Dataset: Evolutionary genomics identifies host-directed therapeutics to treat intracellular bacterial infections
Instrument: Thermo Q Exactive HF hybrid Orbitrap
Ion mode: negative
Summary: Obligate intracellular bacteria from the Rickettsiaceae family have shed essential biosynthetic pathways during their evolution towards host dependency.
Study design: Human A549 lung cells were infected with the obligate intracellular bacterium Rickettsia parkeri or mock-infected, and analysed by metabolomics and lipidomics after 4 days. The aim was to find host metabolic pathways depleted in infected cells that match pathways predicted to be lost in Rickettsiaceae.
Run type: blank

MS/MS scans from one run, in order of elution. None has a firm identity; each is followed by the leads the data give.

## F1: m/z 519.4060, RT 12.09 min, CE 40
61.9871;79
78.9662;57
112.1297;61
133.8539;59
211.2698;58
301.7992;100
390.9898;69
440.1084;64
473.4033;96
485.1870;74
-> Ion formula probably C32H55O5-. This scan alone may not settle the call. Some main peaks are unassigned, so the spectrum may be mixed.

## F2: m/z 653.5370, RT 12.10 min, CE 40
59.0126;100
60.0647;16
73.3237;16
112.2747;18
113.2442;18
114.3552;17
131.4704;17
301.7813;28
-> Likely inorganic or metal-containing ion. This scan alone may not settle the call.

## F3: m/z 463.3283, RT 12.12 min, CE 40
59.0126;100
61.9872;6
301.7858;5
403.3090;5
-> Ion formula probably C24H47O8-. This scan alone may not settle the call.

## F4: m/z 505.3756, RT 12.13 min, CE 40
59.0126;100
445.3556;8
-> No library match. Ranked ion formulas (unconfirmed): C28H49N4O4-, score 0.14.

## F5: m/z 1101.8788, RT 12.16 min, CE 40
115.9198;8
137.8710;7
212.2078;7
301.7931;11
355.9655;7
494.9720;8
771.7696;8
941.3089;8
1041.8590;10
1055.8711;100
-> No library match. No confident formula. Neutral losses: CH2O2 to 1055.8711, C2H4O2 to 1041.8590.

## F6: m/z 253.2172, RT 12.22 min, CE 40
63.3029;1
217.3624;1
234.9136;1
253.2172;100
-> Ion formula probably C16H29O2-. This scan alone may not settle the call.

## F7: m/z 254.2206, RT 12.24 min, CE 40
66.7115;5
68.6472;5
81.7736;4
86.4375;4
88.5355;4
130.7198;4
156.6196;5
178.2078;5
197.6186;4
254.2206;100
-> Ion formula probably C16H29O2-. The selected precursor is its M+1 isotope peak.

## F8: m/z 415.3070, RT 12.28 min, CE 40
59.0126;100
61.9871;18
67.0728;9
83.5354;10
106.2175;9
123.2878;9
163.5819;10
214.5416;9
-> Ion formula probably C23H43O6-.

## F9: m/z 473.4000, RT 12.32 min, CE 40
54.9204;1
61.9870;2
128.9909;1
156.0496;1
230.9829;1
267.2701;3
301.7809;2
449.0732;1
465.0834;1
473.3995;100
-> Ion formula C31H53O3-; adduct and structure open.

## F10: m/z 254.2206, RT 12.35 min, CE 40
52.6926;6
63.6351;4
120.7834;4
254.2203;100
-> Ion formula C16H29O2-; adduct and structure open. The selected precursor is its M+1 isotope peak.

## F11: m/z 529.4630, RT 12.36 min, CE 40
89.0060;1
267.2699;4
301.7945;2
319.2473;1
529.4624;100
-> Ion formula probably C35H61O3-.

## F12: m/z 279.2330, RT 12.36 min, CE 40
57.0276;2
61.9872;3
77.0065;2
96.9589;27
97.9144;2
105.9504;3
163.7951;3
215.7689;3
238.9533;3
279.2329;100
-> Ion formula probably C18H31O2-.

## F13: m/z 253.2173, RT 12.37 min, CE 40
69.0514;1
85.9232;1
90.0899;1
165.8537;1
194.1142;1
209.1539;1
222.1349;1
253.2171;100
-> C16H29O2-; most likely C16H30O2 as [M-H]-. No structure assigned.

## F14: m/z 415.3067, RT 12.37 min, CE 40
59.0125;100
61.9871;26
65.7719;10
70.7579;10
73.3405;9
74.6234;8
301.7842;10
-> Ion formula probably C23H43O6-. This scan alone may not settle the call.

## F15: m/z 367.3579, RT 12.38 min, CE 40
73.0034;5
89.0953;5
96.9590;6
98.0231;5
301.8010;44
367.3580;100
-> Ion formula probably C24H47O2-. The spectrum may be mixed.

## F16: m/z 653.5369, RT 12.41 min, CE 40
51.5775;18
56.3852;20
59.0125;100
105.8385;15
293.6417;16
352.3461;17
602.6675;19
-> Ion formula probably C39H73O7-. This scan alone may not settle the call. Some main peaks are unassigned, so the spectrum may be mixed.

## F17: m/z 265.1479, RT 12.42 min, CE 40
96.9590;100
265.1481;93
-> Ion formula C12H25O4S-; adduct and structure open. This scan alone may not settle the call.

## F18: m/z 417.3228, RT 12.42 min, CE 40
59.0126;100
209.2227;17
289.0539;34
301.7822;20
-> Ion formula probably C23H45O6-. Another ion of the same compound would help confirm this.

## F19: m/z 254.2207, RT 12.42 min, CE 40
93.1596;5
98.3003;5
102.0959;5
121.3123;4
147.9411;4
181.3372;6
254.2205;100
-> Ion formula probably C16H29O2-. The selected precursor is its M+1 isotope peak.

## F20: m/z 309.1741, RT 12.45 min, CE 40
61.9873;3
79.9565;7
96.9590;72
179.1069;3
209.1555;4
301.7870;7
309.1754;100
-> Ion formula C14H29O5S-; adduct and structure open. This scan alone may not settle the call.

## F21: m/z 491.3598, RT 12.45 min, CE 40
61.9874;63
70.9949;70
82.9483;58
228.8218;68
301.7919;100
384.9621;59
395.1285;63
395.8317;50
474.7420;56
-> Ion formula probably C26H51O8-. This scan alone may not settle the call. Some main peaks are unassigned, so the spectrum may be mixed.

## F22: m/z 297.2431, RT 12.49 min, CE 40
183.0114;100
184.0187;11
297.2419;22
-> C18H33O3-; most likely C18H34O3 as [M-H]-. No structure assigned. The spectrum may be mixed.

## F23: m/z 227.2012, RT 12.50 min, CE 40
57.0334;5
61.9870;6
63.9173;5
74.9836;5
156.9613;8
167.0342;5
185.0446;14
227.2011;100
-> Ion formula probably C14H27O2-. This scan alone may not settle the call.

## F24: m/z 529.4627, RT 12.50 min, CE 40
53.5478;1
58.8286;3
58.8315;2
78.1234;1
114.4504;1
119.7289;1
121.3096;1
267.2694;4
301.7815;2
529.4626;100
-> Tentatively Irganox 1076, CCCCCCCCCCCCCCCCCCOC(=O)CCc1cc(C(C)(C)C)c(O)c(C(C)(C)C)c1 or a related isomer (C35H62O3, [M-H]-).

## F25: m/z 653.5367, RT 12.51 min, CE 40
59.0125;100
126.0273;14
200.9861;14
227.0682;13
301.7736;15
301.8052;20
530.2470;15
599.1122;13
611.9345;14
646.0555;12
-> Ion formula probably C39H73O7-. This scan alone may not settle the call. Some main peaks are unassigned, so the spectrum may be mixed.

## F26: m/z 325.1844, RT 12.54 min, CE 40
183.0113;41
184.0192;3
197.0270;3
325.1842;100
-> Tentatively 4-dodecan-6-ylbenzenesulfonic acid, CCCCCCC(CCCCC)c1ccc(S(=O)(=O)O)cc1 or a related isomer (C18H30O3S, [M-H]-). Class: Benzene and substituted derivatives.
Annotated peaks: m/z 183.0113 C8H7O3S- (loss of C10H22) | m/z 197.0270 C9H9O3S- (loss of C9H20) | m/z 325.1842 precursor
Structure candidates for C18H30O3S [M-H]-, most likely first: 4-dodecan-3-ylbenzenesulfonic acid, CCCCCCCCCC(CC)c1ccc(S(=O)(=O)O)cc1, p=30% | 4-dodecan-2-ylbenzenesulfonic acid, CCCCCCCCCCC(C)c1ccc(S(=O)(=O)O)cc1, p=9% | 4-dodecan-6-ylbenzenesulfonic acid, CCCCCCC(CCCCC)c1ccc(S(=O)(=O)O)cc1, p=3% | 4-(4,6,8-trimethylnonan-3-yl)benzenesulfonic acid, CCC(c1ccc(S(=O)(=O)O)cc1)C(C)CC(C)CC(C)C, p=3% | none of these, p=55%

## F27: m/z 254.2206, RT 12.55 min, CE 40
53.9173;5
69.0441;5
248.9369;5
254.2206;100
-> Ion formula probably C16H29O2-. The selected precursor is its M+1 isotope peak.

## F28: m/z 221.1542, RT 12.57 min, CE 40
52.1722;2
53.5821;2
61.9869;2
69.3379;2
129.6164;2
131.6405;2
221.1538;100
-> Ion formula probably C14H21O2-. This scan alone may not settle the call.

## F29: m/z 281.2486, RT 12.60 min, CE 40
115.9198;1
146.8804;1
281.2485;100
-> Ion formula probably C18H33O2-. This scan alone may not settle the call.

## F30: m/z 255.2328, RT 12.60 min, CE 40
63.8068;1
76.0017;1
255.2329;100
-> Ion formula probably C16H31O2-. This scan alone may not settle the call.
